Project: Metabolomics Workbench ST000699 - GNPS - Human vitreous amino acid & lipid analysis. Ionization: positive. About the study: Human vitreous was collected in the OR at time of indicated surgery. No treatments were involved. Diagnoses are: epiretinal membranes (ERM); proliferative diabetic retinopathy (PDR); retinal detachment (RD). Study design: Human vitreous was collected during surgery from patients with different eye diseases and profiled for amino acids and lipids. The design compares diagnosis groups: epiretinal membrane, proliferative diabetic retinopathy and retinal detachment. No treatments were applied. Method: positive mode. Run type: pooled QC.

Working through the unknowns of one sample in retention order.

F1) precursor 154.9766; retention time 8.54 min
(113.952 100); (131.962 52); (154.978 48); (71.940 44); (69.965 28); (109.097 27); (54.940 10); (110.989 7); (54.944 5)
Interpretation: Reads as inorganic or metal-containing ion. (p = 0.80)

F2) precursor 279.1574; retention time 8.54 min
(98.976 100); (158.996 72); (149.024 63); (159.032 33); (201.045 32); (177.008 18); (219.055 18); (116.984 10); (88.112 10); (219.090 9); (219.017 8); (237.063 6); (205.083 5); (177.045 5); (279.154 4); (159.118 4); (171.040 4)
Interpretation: Probably not a sample metabolite as such: calcium adduct ion, CaC10H27N2O4+. (p = 0.73)

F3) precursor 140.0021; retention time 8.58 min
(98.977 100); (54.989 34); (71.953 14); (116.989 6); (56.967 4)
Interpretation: Reads as inorganic or metal-containing ion. (p = 0.80)

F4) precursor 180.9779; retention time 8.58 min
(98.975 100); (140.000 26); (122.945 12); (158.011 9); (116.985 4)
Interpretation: Reads as inorganic or metal-containing ion. (p = 0.80)

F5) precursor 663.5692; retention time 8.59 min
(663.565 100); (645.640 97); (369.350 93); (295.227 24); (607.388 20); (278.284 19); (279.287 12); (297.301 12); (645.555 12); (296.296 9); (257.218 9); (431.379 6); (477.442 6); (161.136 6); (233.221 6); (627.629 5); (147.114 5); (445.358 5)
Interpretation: Ion formula probably C45H75O3+. A better scan would help confirm this.

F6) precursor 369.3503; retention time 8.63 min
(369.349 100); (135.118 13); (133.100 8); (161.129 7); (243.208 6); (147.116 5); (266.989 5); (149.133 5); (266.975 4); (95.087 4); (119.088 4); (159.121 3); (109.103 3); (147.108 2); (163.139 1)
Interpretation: Ion formula C27H45+; adduct and structure open. May be an in-source fragment.

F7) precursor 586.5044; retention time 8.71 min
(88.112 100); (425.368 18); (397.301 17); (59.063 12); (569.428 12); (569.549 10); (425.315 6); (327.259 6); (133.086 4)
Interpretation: Ion formula probably C34H68NO6+. A better scan would help confirm this. (p = 0.73)

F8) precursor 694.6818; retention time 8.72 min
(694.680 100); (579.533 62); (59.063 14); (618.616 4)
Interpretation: Reads as inorganic or metal-containing ion. (p = 0.80)

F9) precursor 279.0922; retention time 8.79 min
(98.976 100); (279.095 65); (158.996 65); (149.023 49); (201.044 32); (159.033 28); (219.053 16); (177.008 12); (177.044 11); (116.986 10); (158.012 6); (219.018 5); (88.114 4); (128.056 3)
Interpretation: Reads as metal adduct ion. (p = 0.56)

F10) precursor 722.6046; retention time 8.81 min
(369.351 100) (C27H45+); (722.603 25) (C47H80NO4+ precursor); (705.493 17); (687.569 7) (C47H75O3+); (301.213 4) (C20H29O2+); (319.226 4)
Interpretation: Probably CE 20:4;O2, C47H76O4, as [M+NH4]+. (p = 0.86)

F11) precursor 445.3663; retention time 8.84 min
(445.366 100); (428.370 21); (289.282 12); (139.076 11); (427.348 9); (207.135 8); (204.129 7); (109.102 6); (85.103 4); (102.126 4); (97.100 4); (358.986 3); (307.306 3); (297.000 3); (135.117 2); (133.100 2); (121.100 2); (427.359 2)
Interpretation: Ion formula probably C29H49O3+.

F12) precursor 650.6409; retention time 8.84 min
(632.634 100) (C42H82NO2+); (650.641 27) (C42H84NO3+ precursor); (278.285 21) (C19H36N+); (264.268 15) (C18H34N+); (614.623 9) (C42H80NO+); (282.278 3)
Interpretation: A weak lead: Cer 42:1;O2, C42H83NO3, [M+H]+. (p = 0.53)

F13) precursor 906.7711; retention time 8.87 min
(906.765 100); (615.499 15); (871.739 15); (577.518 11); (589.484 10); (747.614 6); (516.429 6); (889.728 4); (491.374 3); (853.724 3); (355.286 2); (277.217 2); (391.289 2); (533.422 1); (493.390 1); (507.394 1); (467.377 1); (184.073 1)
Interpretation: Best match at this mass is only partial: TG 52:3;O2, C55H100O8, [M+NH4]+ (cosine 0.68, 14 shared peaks). No confident formula. Neutral losses: H2O + NH3 to 871.739.

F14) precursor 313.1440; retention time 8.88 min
(149.022 100) (C8H5O3+); (91.054 70) (C7H7+); (205.084 25) (C12H13O3+); (271.937 17); (313.147 13); (121.029 11) (C7H5O2+); (98.974 10); (91.024 10)
Interpretation: [M+H]+ of C19H20O4; probably Benzyl butyl phthalate, CCCCOC(=O)c1ccccc1C(=O)OCc1ccccc1 or a near isomer. (p = 0.80).
Possible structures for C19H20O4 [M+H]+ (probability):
Benzyl butyl phthalate, CCCCOC(=O)c1ccccc1C(=O)OCc1ccccc1: 44%
other: 56%

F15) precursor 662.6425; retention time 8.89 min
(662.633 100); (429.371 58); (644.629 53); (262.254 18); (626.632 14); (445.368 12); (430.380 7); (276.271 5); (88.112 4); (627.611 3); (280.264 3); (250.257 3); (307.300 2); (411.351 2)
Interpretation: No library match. Tentative formulas, best first: C43H84NO3+ (45% of fragment height). Top candidate: [M+H]+ of C43H83NO3. If C43H84NO3+: fragments: 644.629 C43H82NO2+, 627.611 C43H79O2+, 280.264 C18H34NO+, 262.254 C18H32N+, 88.112 C5H14N+. Neutral losses: H2O to 644.629.

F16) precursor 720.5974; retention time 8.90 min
(369.352 100) (C27H45+); (579.536 25) (C37H71O4+); (720.598 25) (C47H78NO4+ precursor); (634.650 17); (703.556 13); (703.589 12); (317.208 10) (C20H29O3+); (313.138 10); (335.220 9) (C20H31O4+); (685.575 5); (265.267 4); (463.377 4); (703.621 4); (652.659 3); (633.645 3); (59.065 3)
Interpretation: Ion formula probably C47H78NO4+. A better scan would help confirm this. (p = 0.71).
Possible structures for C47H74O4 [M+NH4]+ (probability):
CCCCCC(O)C=CC1C(=O)C=CC1CC=CCCCC(=O)OC1CCC2(C)C(=CCC3C2CCC2(C)C(C(C)CCCC(C)C)CCC32)C1: 38%
other: 62%

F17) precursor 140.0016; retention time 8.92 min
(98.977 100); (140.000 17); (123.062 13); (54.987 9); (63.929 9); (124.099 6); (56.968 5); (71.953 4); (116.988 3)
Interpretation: Reads as inorganic or metal-containing ion. (p = 0.80)

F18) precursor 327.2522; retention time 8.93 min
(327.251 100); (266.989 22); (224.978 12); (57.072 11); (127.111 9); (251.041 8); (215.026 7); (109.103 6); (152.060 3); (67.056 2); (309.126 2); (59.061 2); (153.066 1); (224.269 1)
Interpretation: Ion formula probably C19H35O4+. May be an in-source fragment.

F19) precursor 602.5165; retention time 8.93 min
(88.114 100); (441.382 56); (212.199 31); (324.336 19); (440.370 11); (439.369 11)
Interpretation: Ion formula probably C35H70NO6+. What was isolated is the M+2 isotope of that ion. (p = 0.80)

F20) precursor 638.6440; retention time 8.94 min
(638.641 100) (C41H84NO3+ precursor); (620.630 32) (C41H82NO2+); (621.305 14); (602.617 7); (284.294 7) (C18H38NO+); (603.537 5); (621.552 4); (302.306 4) (C18H40NO2+); (264.264 4); (453.126 3); (621.601 2); (266.289 2); (509.173 2); (369.351 2); (620.665 2); (268.293 1); (266.278 1)
Interpretation: Probably Cer 41:0;O2, C41H83NO3, as [M+H]+. A better scan would help confirm this. (p = 0.76)

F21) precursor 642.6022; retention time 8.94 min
(607.563 100) (C39H75O4+); (341.305 18) (C21H41O3+); (642.600 11) (C39H80NO5+ precursor); (625.575 3)
Interpretation: Ion formula probably C39H80NO5+.

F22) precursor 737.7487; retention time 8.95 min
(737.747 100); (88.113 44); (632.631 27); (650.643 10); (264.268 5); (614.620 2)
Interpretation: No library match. Tentative formulas, best first: C47H97N2O3+ (48% of fragment height). By mass alone: 88.113 C5H14N+.

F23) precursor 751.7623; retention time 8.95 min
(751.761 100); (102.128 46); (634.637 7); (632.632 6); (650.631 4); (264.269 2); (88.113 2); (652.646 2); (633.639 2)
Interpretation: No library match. Tentative formulas, best first: C48H99N2O3+ (70% of fragment height). By mass alone: 102.128 C6H16N+.

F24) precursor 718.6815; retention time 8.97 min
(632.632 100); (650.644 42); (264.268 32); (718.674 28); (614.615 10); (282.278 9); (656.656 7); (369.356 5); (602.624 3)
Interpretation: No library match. Tentative formulas, best first: C45H88N3O3+ (81% of fragment height).

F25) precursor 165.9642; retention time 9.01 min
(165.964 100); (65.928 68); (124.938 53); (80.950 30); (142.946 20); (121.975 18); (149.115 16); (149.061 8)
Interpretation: Reads as inorganic or metal-containing ion. (p = 0.80)
